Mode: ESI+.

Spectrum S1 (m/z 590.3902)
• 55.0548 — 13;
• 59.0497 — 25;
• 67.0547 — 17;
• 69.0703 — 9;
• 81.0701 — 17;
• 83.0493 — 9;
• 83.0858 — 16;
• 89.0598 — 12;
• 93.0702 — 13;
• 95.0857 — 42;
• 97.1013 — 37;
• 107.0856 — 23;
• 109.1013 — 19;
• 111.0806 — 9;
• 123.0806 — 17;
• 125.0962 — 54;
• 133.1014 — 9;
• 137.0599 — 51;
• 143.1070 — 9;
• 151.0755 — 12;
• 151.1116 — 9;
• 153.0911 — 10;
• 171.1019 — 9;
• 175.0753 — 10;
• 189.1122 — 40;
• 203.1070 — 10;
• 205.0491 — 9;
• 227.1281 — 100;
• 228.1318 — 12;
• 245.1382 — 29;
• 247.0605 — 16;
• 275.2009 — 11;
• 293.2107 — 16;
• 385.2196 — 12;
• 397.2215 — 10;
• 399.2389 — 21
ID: Low-mass fragments fit 133.1014 C10H13+, 109.1013 C8H13+, 107.0856 C8H11+, 97.1013 C7H13+, 95.0857 C7H11+, 93.0702 C7H9+, 89.0598 C4H9O2+, 83.0858 C6H11+, 81.0701 C6H9+, 69.0703 C5H9+, 67.0547 C5H7+, 59.0497 C3H7O+, 55.0548 C4H7+. Formula candidates: C30H56NO10+ (score 0.40, explains 100%). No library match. Observed at 219 s.

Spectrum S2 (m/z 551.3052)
• 55.0548 — 16 C4H7+;
• 57.0705 — 15 C4H9+;
• 59.0497 — 15 C3H7O+;
• 69.0702 — 21 C5H9+;
• 71.0860 — 18 C5H11+;
• 81.0701 — 31 C6H9+;
• 83.0493 — 17 C5H7O+;
• 89.0599 — 46;
• 93.0700 — 23 C7H9+;
• 95.0492 — 16 C6H7O+;
• 95.0856 — 43 C7H11+;
• 105.0701 — 25 C8H9+;
• 107.0856 — 33 C8H11+;
• 109.0648 — 15 C7H9O+;
• 109.1013 — 25 C8H13+;
• 119.0857 — 27 C9H11+;
• 121.1011 — 31 C9H13+;
• 123.0803 — 16 C8H11O+;
• 125.0961 — 28 C8H13O+;
• 131.0854 — 25 C10H11+;
• 133.0860 — 20;
• 133.1013 — 23 C10H13+;
• 135.0803 — 17 C9H11O+;
• 135.1170 — 25 C10H15+;
• 139.0752 — 20 C8H11O2+;
• 145.1014 — 21 C11H13+;
• 147.1170 — 18 C11H15+;
• 149.0599 — 57 C9H9O2+;
• 149.0964 — 19 C10H13O+;
• 163.0735 — 20;
• 165.0548 — 40 C9H9O3+;
• 173.1328 — 67 C13H17+;
• 189.1638 — 25 C14H21+;
• 217.1593 — 17 C15H21O+;
• 317.2108 — 15 C20H29O3+;
• 551.3020 — 100 precursor
ID: C30H47O7S+; most likely C30H46O7S as [M+H]+. No structure assigned. Observed at 220 s.
Possible structures for C30H46O7S [M+H]+ (probability): CC1(C(=O)O)CCC2(C)CCC3(C)C(=CC(=O)C4C5(C)CCC(OS(=O)(=O)O)C(C)(C)C5CCC43C)C2C1 (in silico): 0.19; not listed: 0.81

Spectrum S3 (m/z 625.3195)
• 55.0549 — 6 C4H7+;
• 59.0496 — 4 C3H7O+;
• 67.0546 — 6 C5H7+;
• 69.0340 — 3 C4H5O+;
• 69.0702 — 4 C5H9+;
• 79.0543 — 3 C6H7+;
• 81.0701 — 6 C6H9+;
• 83.0859 — 8 C6H11+;
• 89.0599 — 5 C4H9O2+;
• 93.0699 — 5 C7H9+;
• 95.0855 — 4 C7H11+;
• 97.1013 — 21 C7H13+;
• 99.0441 — 5 C5H7O2+;
• 107.0857 — 9 C8H11+;
• 109.0648 — 4 C7H9O+;
• 109.1011 — 4 C8H13+;
• 111.0804 — 3 C7H11O+;
• 121.1015 — 4 C9H13+;
• 123.0805 — 4 C8H11O+;
• 125.0962 — 40 C8H13O+;
• 133.1010 — 3 C10H13+;
• 135.0805 — 6 C9H11O+;
• 140.0681 — 6;
• 143.1068 — 5 C8H15O2+;
• 153.0910 — 4 C9H13O2+;
• 163.1122 — 3;
• 171.1021 — 7 C9H15O3+;
• 189.1122 — 19 C9H17O4+;
• 211.0943 — 79 C9H16NaO4+;
• 212.0974 — 8;
• 227.1280 — 38 C12H19O4+;
• 228.1314 — 4;
• 309.2419 — 4;
• 437.2148 — 50;
• 438.2180 — 11;
• 625.3196 — 100 precursor
ID: Tentative composition C30H50NaO12+. Observed at 219 s.

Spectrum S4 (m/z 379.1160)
• 67.0545 — 5 C5H7+;
• 69.0702 — 7 C5H9+;
• 71.0495 — 4 C4H7O+;
• 73.0287 — 4 C3H5O2+;
• 81.0702 — 10 C6H9+;
• 83.0858 — 5 C6H11+;
• 85.0650 — 5 C5H9O+;
• 89.0599 — 5 C4H9O2+;
• 93.0701 — 9 C7H9+;
• 95.0855 — 13 C7H11+;
• 99.0441 — 12 C5H7O2+;
• 99.0806 — 6 C6H11O+;
• 105.0335 — 15 C7H5O+;
• 105.0700 — 5 C8H9+;
• 107.0856 — 11 C8H11+;
• 109.1014 — 8 C8H13+;
• 119.0858 — 8 C9H11+;
• 121.1015 — 8 C9H13+;
• 123.0805 — 5 C8H11O+;
• 123.1168 — 4 C9H15+;
• 125.0597 — 5 C7H9O2+;
• 125.0962 — 8 C8H13O+;
• 127.1118 — 7 C8H15O+;
• 133.0859 — 5 C6H13O3+;
• 133.1010 — 8 C10H13+;
• 135.0805 — 4 C9H11O+;
• 135.1169 — 6 C10H15+;
• 147.1173 — 4 C11H15+;
• 149.0601 — 13 C9H9O2+;
• 149.1325 — 5;
• 151.1119 — 6 C10H15O+;
• 155.1076 — 5 C9H15O2+;
• 163.0763 — 6 C10H11O2+;
• 241.1433 — 16;
• 264.2682 — 5;
• 379.1157 — 100 precursor
ID: Tentative composition C20H20NaO6+. Observed at 220 s.

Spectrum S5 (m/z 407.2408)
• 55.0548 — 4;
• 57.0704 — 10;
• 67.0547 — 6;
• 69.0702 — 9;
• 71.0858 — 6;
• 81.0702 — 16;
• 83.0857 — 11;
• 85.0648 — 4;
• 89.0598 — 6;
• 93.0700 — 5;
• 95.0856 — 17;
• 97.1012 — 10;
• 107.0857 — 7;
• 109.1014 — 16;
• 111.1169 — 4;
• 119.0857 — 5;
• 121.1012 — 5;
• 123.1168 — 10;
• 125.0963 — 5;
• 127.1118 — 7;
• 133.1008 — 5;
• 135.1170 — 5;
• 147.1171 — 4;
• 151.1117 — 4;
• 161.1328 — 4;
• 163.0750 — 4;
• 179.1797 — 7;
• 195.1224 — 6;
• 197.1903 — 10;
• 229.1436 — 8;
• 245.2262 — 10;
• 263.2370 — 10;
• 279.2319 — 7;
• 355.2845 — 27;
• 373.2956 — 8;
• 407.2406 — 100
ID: Low-mass fragments fit 161.1328 C12H17+, 147.1171 C11H15+, 135.1170 C10H15+, 133.1008 C10H13+, 123.1168 C9H15+, 121.1012 C9H13+, 119.0857 C9H11+, 111.1169 C8H15+, 109.1014 C8H13+, 107.0857 C8H11+, 97.1012 C7H13+, 95.0856 C7H11+, 93.0700 C7H9+, 89.0598 C4H9O2+, 83.0857 C6H11+, 81.0702 C6H9+, 71.0858 C5H11+, 69.0702 C5H9+, 67.0547 C5H7+, 57.0704 C4H9+, 55.0548 C4H7+. Possible markers: 89.0598 (polyethylene glycol unit). No confident formula. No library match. Observed at 218 s.

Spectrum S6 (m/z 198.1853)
• 55.0548 — 1 C4H7+;
• 57.0340 — 1;
• 57.0704 — 2 C4H9+;
• 67.0546 — 1 C5H7+;
• 69.0703 — 4 C5H9+;
• 71.0494 — 1 C4H7O+;
• 71.0859 — 1 C5H11+;
• 74.0968 — 2 C4H12N+;
• 81.0701 — 1 C6H9+;
• 83.0857 — 1 C6H11+;
• 86.0602 — 15 C4H8NO+;
• 87.0634 — 1;
• 91.0544 — 1;
• 93.0699 — 1 C7H9+;
• 95.0491 — 1 C6H7O+;
• 95.0856 — 1 C7H11+;
• 97.0649 — 1;
• 97.1011 — 1 C7H13+;
• 100.0757 — 1 C5H10NO+;
• 107.0858 — 1 C8H11+;
• 109.1014 — 1 C8H13+;
• 111.1169 — 2 C8H15+;
• 121.1012 — 1 C9H13+;
• 133.1010 — 1;
• 198.1854 — 100 precursor
ID: C12H24NO+; most likely C12H23NO as [M+H]+. No structure assigned. Observed at 222 s.

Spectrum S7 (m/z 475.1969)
• 59.0497 — 15 C3H7O+;
• 69.0703 — 3;
• 81.0701 — 5 C6H9+;
• 83.0493 — 3;
• 83.0855 — 3;
• 87.0443 — 3;
• 89.0598 — 34 C4H9O2+;
• 93.0700 — 4;
• 95.0490 — 3;
• 95.0857 — 5 C7H11+;
• 97.0649 — 3;
• 97.1012 — 3;
• 99.0440 — 4 C5H7O2+;
• 99.0804 — 2;
• 105.0336 — 36 C7H5O+;
• 107.0855 — 5 C8H11+;
• 109.0651 — 3;
• 109.1013 — 3;
• 117.0912 — 4 C6H13O2+;
• 119.0856 — 3;
• 121.1013 — 3;
• 123.0807 — 3;
• 125.0965 — 4 C8H13O+;
• 127.1116 — 3;
• 133.0647 — 3;
• 133.0859 — 11 C6H13O3+;
• 133.1011 — 3;
• 147.1170 — 3;
• 149.0235 — 41 C8H5O3+;
• 149.0599 — 35 C9H9O2+;
• 150.0266 — 3;
• 150.0631 — 3;
• 163.0755 — 100 C10H11O2+;
• 164.0789 — 11;
• 193.0861 — 4 C11H13O3+;
• 447.3455 — 3
ID: Tentatively O=C(OCCOCCOCCOCCOCCOC(=O)c1ccccc1)C(=O)c1ccccc1 or a related isomer (C25H30O9, [M+H]+). Observed at 218 s.
Possible structures for C25H30O9 [M+H]+ (probability): O=C(OCCOCCOCCOCCOCCOC(=O)c1ccccc1)C(=O)c1ccccc1: 0.16; not listed: 0.84

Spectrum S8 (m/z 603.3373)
• 55.0548 — 11 C4H7+;
• 59.0497 — 7 C3H7O+;
• 67.0546 — 10 C5H7+;
• 69.0339 — 5 C4H5O+;
• 69.0702 — 3;
• 79.0545 — 5 C6H7+;
• 81.0701 — 7 C6H9+;
• 83.0493 — 3;
• 83.0857 — 14 C6H11+;
• 93.0701 — 5 C7H9+;
• 95.0857 — 4;
• 97.1013 — 48 C7H13+;
• 107.0856 — 16 C8H11+;
• 109.1013 — 6 C8H13+;
• 111.0805 — 4 C7H11O+;
• 123.0807 — 3;
• 125.0962 — 69 C8H13O+;
• 126.0995 — 5;
• 135.0806 — 8 C9H11O+;
• 137.0963 — 3;
• 143.1067 — 7 C8H15O2+;
• 153.0911 — 22 C9H13O2+;
• 171.1017 — 15 C9H15O3+;
• 189.1122 — 57 C9H17O4+;
• 190.1156 — 5;
• 213.1122 — 3;
• 227.1281 — 100 C12H19O4+;
• 228.1315 — 11;
• 245.1381 — 11 C12H21O5+;
• 379.2122 — 7 C21H31O6+;
• 397.2225 — 31 C21H33O7+;
• 398.2251 — 7;
• 415.2332 — 37 C21H35O8+;
• 416.2367 — 8;
• 447.3479 — 3;
• 567.3164 — 5 C30H47O10+
ID: Tentative composition C30H51O12+. Observed at 219 s.

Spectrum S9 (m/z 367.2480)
• 55.0548 — 12 C4H7+;
• 57.0340 — 11 C3H5O+;
• 67.0546 — 21 C5H7+;
• 71.0859 — 40 C5H11+;
• 79.0545 — 12 C6H7+;
• 81.0701 — 23 C6H9+;
• 83.0857 — 12 C6H11+;
• 93.0700 — 16 C7H9+;
• 95.0493 — 15 C6H7O+;
• 95.0856 — 23 C7H11+;
• 97.1013 — 21 C7H13+;
• 99.0805 — 27 C6H11O+;
• 105.0336 — 21 C7H5O+;
• 107.0857 — 19 C8H11+;
• 109.1013 — 19 C8H13+;
• 113.0598 — 31 C6H9O2+;
• 113.0962 — 40 C7H13O+;
• 125.0962 — 26 C8H13O+;
• 141.0911 — 56 C8H13O2+;
• 149.0599 — 82 C9H9O2+;
• 151.1119 — 26 C10H15O+;
• 152.9949 — 17;
• 162.9792 — 16;
• 163.0755 — 64 C10H11O2+;
• 163.1117 — 13 C11H15O+;
• 165.1277 — 12 C11H17O+;
• 171.1019 — 28 C9H15O3+;
• 177.1275 — 18 C12H17O+;
• 180.9897 — 83;
• 185.1174 — 20 C10H17O3+;
• 189.1122 — 12 C9H17O4+;
• 275.2004 — 64 C18H27O2+;
• 276.2040 — 12;
• 293.2108 — 100 C18H29O3+;
• 294.2139 — 18;
• 367.2475 — 50 precursor
ID: C21H35O5+; most likely C21H34O5 as [M+H]+. No structure assigned. A better scan would help confirm this. Observed at 222 s.

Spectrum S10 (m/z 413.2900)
• 57.0705 — 2 C4H9+;
• 60.0813 — 3;
• 67.0546 — 3 C5H7+;
• 69.0703 — 3 C5H9+;
• 81.0701 — 5 C6H9+;
• 83.0857 — 2 C6H11+;
• 85.0286 — 12 C4H5O2+;
• 85.0650 — 2 C5H9O+;
• 93.0699 — 4 C7H9+;
• 95.0857 — 6 C7H11+;
• 97.0650 — 2 C6H9O+;
• 97.1010 — 2 C7H13+;
• 99.0443 — 4 C5H7O2+;
• 99.0806 — 2 C6H11O+;
• 105.0698 — 2 C8H9+;
• 107.0857 — 4 C8H11+;
• 109.1014 — 4 C8H13+;
• 111.0806 — 2 C7H11O+;
• 119.0857 — 2 C9H11+;
• 121.1014 — 5 C9H13+;
• 123.1170 — 2 C9H15+;
• 125.0962 — 3 C8H13O+;
• 127.1118 — 2 C8H15O+;
• 133.1015 — 2 C10H13+;
• 135.1169 — 3 C10H15+;
• 147.1170 — 2 C11H15+;
• 149.0598 — 4 C9H9O2+;
• 149.0963 — 2 C10H13O+;
• 152.9951 — 2;
• 163.0750 — 2 C10H11O2+;
• 180.9899 — 12;
• 191.1794 — 2 C14H23+;
• 209.1171 — 2 C12H17O3+;
• 237.0534 — 2;
• 247.0972 — 3;
• 413.2874 — 100 precursor
ID: Tentative composition C23H41O6+. Observed at 218 s.

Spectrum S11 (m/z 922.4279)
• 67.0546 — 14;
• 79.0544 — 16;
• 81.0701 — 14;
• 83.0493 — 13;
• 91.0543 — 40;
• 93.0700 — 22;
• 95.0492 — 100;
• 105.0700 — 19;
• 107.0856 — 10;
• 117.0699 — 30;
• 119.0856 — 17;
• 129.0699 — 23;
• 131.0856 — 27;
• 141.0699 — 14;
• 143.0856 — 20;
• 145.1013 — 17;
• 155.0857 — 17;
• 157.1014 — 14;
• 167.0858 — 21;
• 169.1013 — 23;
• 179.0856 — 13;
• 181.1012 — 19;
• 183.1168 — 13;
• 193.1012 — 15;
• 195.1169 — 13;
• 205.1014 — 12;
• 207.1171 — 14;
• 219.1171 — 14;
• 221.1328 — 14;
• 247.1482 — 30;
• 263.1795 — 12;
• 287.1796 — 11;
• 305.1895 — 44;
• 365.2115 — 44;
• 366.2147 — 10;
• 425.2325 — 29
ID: Low-mass fragments fit 169.1013 C13H13+, 157.1014 C12H13+, 155.0857 C12H11+, 145.1013 C11H13+, 143.0856 C11H11+, 141.0699 C11H9+, 131.0856 C10H11+, 129.0699 C10H9+, 119.0856 C9H11+, 117.0699 C9H9+, 107.0856 C8H11+, 105.0700 C8H9+, 93.0700 C7H9+, 91.0543 C7H7+, 81.0701 C6H9+, 79.0544 C6H7+, 67.0546 C5H7+. Possible markers: 91.0543 (benzyl or tropylium). No confident formula. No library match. Observed at 220 s.

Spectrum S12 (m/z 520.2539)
• 59.0497 — 45 C3H7O+;
• 67.0547 — 6 C5H7+;
• 81.0701 — 10 C6H9+;
• 83.0857 — 6 C6H11+;
• 89.0599 — 34 C4H9O2+;
• 93.0699 — 5 C7H9+;
• 95.0490 — 5 C6H7O+;
• 95.0855 — 9 C7H11+;
• 97.0649 — 5 C6H9O+;
• 97.1013 — 6 C7H13+;
• 99.0806 — 5 C6H11O+;
• 105.0336 — 23 C7H5O+;
• 105.0698 — 5 C8H9+;
• 107.0855 — 10 C8H11+;
• 109.0649 — 5 C7H9O+;
• 109.1013 — 10 C8H13+;
• 117.0910 — 26 C6H13O2+;
• 119.0855 — 6 C9H11+;
• 121.1013 — 7 C9H13+;
• 123.0805 — 6 C8H11O+;
• 125.0961 — 10 C8H13O+;
• 127.1117 — 6 C8H15O+;
• 133.0860 — 14 C6H13O3+;
• 133.1016 — 6 C10H13+;
• 135.1166 — 6 C10H15+;
• 143.1068 — 5 C8H15O2+;
• 147.1169 — 5 C11H15+;
• 149.0235 — 33 C8H5O3+;
• 149.0598 — 100 C9H9O2+;
• 150.0629 — 6;
• 163.0755 — 74 C10H11O2+;
• 163.1121 — 5 C11H15O+;
• 164.0788 — 8;
• 193.0859 — 28 C11H13O3+;
• 212.2013 — 5 C13H26NO+;
• 492.4040 — 7
ID: Tentative composition C27H38NO9+. Observed at 217 s.

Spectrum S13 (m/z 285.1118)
• 57.0704 — 2;
• 69.0703 — 2;
• 71.0859 — 4 C5H11+;
• 73.0288 — 2;
• 81.0701 — 3;
• 83.0858 — 2;
• 85.1016 — 2;
• 89.0598 — 6;
• 90.0633 — 2;
• 91.0544 — 26 C7H7+;
• 92.0577 — 2;
• 93.0701 — 3;
• 95.0856 — 3;
• 97.1012 — 2;
• 99.0806 — 3;
• 105.0336 — 25 C7H5O+;
• 106.0370 — 2;
• 107.0856 — 2;
• 109.1014 — 2;
• 113.0962 — 3;
• 119.0856 — 2;
• 133.0860 — 4;
• 133.1013 — 2;
• 141.0910 — 5;
• 149.0599 — 100 C9H9O2+;
• 150.0633 — 9;
• 153.0911 — 2;
• 163.0755 — 46 C10H11O2+;
• 164.0789 — 6;
• 169.1225 — 9;
• 203.1798 — 2;
• 221.1904 — 4;
• 239.1487 — 3;
• 249.1852 — 3;
• 267.1960 — 2;
• 268.2639 — 2
ID: Tentatively 2-(2-phenylacetyl)oxyethyl benzoate, O=C(Cc1ccccc1)OCCOC(=O)c1ccccc1 (C17H16O4, [M+H]+). Likely class: Benzene and substituted derivatives. Observed at 217 s.
Possible structures for C17H16O4 [M+H]+ (probability): 2-(2-phenylacetyl)oxyethyl benzoate, O=C(Cc1ccccc1)OCCOC(=O)c1ccccc1: 0.52; not listed: 0.48

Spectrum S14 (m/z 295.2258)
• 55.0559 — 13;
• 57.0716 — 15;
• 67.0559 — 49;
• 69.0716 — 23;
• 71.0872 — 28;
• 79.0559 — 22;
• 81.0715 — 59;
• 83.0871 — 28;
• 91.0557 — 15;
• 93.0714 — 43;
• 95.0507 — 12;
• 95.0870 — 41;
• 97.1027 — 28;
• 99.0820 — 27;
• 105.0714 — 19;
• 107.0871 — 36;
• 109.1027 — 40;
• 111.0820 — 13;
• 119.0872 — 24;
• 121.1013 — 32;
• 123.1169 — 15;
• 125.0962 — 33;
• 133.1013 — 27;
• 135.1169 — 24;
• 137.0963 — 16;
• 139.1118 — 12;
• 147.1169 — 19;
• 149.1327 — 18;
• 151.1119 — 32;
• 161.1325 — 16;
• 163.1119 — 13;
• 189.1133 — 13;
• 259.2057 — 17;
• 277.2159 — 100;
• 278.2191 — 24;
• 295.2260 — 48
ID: Ion formula C18H31O3+; adduct and structure open. A better scan would help confirm this. Some main peaks are unassigned, so the spectrum may be mixed. Observed at 218 s.

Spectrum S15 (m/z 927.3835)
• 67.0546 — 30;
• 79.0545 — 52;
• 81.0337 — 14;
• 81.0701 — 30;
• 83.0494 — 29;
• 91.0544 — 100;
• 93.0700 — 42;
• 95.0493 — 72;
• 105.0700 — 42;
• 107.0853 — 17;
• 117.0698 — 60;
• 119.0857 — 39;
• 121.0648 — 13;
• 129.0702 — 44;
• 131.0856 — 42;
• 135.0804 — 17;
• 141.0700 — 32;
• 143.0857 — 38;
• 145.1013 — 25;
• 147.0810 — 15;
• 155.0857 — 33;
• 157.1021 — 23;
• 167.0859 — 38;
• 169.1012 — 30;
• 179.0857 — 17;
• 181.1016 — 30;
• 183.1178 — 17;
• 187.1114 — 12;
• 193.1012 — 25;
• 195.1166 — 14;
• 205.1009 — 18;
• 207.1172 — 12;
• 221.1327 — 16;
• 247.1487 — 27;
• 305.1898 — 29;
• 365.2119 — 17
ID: Low-mass fragments fit 169.1012 C13H13+, 157.1021 C12H13+, 155.0857 C12H11+, 145.1013 C11H13+, 143.0857 C11H11+, 141.0700 C11H9+, 131.0856 C10H11+, 129.0702 C10H9+, 119.0857 C9H11+, 117.0698 C9H9+, 107.0853 C8H11+, 105.0700 C8H9+, 93.0700 C7H9+, 91.0544 C7H7+, 81.0701 C6H9+, 79.0545 C6H7+, 67.0546 C5H7+. Possible markers: 91.0544 (benzyl or tropylium). No confident formula. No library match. Observed at 221 s.

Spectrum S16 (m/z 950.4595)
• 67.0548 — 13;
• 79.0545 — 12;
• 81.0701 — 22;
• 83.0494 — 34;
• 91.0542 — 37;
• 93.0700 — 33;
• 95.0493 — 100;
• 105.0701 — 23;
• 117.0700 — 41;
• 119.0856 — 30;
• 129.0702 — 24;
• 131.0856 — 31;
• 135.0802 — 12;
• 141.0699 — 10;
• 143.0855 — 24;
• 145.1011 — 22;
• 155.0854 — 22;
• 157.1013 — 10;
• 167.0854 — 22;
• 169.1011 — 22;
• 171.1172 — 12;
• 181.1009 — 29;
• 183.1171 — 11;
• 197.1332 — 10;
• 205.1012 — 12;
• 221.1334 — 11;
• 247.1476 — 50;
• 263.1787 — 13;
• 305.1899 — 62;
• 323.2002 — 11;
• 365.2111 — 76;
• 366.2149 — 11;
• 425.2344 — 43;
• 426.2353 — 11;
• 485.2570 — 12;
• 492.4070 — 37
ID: Low-mass fragments fit 171.1172 C13H15+, 169.1011 C13H13+, 157.1013 C12H13+, 155.0854 C12H11+, 145.1011 C11H13+, 143.0855 C11H11+, 141.0699 C11H9+, 131.0856 C10H11+, 129.0702 C10H9+, 119.0856 C9H11+, 117.0700 C9H9+, 105.0701 C8H9+, 93.0700 C7H9+, 91.0542 C7H7+, 81.0701 C6H9+, 79.0545 C6H7+, 67.0548 C5H7+. Possible markers: 91.0542 (benzyl or tropylium). No confident formula. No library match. Observed at 220 s.

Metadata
Sample origin: Homo sapiens
Acquired on: Q Exactive
Material: feces
Extract: ethanol-water (9:1)
Method: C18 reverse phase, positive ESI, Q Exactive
Time: day 5
Repository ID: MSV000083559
